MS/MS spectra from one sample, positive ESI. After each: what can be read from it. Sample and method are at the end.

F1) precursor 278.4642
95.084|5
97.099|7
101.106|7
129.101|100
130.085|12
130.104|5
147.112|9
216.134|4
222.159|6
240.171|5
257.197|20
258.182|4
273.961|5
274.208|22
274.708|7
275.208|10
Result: Unknown. tR 5.3 min.

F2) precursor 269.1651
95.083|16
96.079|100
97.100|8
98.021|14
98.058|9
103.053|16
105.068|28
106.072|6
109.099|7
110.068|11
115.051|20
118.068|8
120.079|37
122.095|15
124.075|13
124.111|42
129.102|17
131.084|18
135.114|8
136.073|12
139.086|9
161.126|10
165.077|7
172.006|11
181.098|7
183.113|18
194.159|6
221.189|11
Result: Ion formula probably C17H21N2O+. A better scan would help confirm this. tR 5.8 min.
Peaks:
- 95.083: C7H11+
- 96.079: C6H10N+
- 97.100: C7H13+
- 98.058: C5H8NO+
- 103.053: C8H7+
- 105.068: C8H9+
- 109.099: C8H13+
- 120.079: C8H10N+
- 122.095: C8H12N+
- 124.075: C7H10NO+
- 124.111: C8H14N+
- 129.102: C6H13N2O+
- 131.084: C10H11+
- 135.114: C10H15+
- 136.073: C8H10NO+
- 139.086: C7H11N2O+
- 181.098: C14H13+ (loss of C3H8N2O)
- 183.113: C14H15+ (loss of C3H6N2O)

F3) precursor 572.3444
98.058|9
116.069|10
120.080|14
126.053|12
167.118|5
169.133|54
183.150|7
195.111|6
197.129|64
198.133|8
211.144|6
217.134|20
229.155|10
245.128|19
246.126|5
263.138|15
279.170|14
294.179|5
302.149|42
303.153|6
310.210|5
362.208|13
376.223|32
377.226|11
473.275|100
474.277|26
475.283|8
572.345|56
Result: Tentatively CC(C)CC(NC(=O)C(Cc1ccccc1)NC(=O)C1CCCN1C(=O)C1CCCN1C(=O)C(N)C(C)C)C(=O)O or a related isomer (C30H45N5O6, [M+H]+). tR 5.8 min.
Peaks:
- 98.058: C5H8NO+
- 116.069: C5H10NO2+
- 120.080: C8H10N+
- 167.118: C9H15N2O+
- 169.133: C9H17N2O+
- 195.111: C10H15N2O2+
- 217.134: C13H17N2O+
- 229.155: C16H21O+
- 246.126: C18H16N+
- 473.275: C25H37N4O5+ (loss of C5H9NO)
- 572.345: precursor

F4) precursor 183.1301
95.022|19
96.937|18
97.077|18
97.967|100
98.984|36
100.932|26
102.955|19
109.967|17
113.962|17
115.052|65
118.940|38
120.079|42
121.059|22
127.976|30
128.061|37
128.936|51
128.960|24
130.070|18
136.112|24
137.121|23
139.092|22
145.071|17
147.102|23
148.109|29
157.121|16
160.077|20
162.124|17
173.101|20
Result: Unknown. tR 5.2 min.

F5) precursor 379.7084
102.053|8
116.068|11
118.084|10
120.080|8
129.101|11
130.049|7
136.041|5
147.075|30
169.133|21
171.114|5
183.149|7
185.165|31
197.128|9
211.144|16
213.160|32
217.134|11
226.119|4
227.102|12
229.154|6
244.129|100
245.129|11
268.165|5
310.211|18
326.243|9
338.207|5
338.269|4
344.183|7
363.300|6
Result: Small ions: 118.084 C5H12NO2+, 116.068 C5H10NO2+, 102.053 C4H8NO2+. tR 5.4 min.

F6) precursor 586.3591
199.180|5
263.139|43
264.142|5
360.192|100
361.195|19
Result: Tentatively CC(C)CC(N)C(=O)NC(CC(C)C)C(=O)N1CCCC1C(=O)N1CCCC1C(=O)NC(Cc1ccccc1)C(=O)O or a related isomer (C31H47N5O6, [M+H]+). tR 5.8 min.
Possible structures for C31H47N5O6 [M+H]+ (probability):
- 18% CC(C)CC(N)C(=O)NC(CC(C)C)C(=O)N1CCCC1C(=O)N1CCCC1C(=O)NC(Cc1ccccc1)C(=O)O
- 3% CCC(C)C(N)C(=O)NC(C(=O)N1CCCC1C(=O)N1CCCC1C(=O)NC(Cc1ccccc1)C(=O)O)C(C)CC (in silico)
- 79% none of these
Peaks:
- 199.180: C11H23N2O+
- 360.192: C19H26N3O4+

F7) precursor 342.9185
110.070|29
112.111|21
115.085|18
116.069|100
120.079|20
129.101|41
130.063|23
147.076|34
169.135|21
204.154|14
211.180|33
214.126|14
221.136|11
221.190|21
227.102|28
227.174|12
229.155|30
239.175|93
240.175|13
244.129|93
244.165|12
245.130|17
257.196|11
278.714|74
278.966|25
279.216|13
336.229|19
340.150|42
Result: Small ions: 116.069 C5H10NO2+, 115.085 C5H11N2O+, 112.111 C7H14N+. tR 5.3 min.

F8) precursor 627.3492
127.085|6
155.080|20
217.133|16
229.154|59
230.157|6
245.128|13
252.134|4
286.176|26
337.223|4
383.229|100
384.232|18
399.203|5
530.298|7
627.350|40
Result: [M+H]+ of C32H46N6O7; probably Isoleucine, L-prolyl-phenylalanyl-prolylglycyl-prolyl-, CCC(C)C(NC(=O)C1CCCN1C(=O)CNC(=O)C1CCCN1C(=O)C(Cc1ccccc1)NC(=O)C1CCCN1)C(=O)O or a near isomer. tR 5.3 min.
Possible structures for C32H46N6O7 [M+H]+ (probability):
- 71% Isoleucine, L-prolyl-phenylalanyl-prolylglycyl-prolyl-, CCC(C)C(NC(=O)C1CCCN1C(=O)CNC(=O)C1CCCN1C(=O)C(Cc1ccccc1)NC(=O)C1CCCN1)C(=O)O
- 3% CC(C)CC(NC(=O)C1CCCN1C(=O)CNC(=O)C1CCCN1C(=O)C(Cc1ccccc1)NC(=O)C1CCCN1)C(=O)O (in silico)
- 26% none of these
Peaks:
- 127.085: C6H11N2O+
- 155.080: C7H11N2O2+
- 217.133: C13H17N2O+
- 399.203: C21H27N4O4+
- 530.298: C27H40N5O6+ (loss of C5H7NO)
- 627.350: precursor

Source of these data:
Source: Xenorhabdus
Instrument: impact
Preparation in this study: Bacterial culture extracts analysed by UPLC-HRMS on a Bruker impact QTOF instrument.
Title: Xenorhabdus Photorhabdus GoetheUni
Tags: Xenorhabdus, Photorhabus
